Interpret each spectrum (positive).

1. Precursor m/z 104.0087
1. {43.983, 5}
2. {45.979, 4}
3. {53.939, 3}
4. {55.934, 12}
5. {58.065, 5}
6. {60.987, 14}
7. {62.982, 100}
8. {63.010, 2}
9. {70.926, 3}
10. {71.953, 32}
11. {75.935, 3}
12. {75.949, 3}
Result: Reads as inorganic or metal-containing ion. Estimated probability 0.80.

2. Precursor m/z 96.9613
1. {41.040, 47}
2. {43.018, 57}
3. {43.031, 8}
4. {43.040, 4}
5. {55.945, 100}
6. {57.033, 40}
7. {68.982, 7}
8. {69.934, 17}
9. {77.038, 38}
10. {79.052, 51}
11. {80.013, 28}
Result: Reads as inorganic or metal-containing ion. This scan alone may not settle the call. Estimated probability 0.73.

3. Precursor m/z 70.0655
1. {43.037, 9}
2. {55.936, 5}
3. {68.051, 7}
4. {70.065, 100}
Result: The ion is C4H8N+. This scan alone may not settle the call.

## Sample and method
Sample origin: Homo sapiens
Instrument: 6545 Q-TOF LC/MS
Data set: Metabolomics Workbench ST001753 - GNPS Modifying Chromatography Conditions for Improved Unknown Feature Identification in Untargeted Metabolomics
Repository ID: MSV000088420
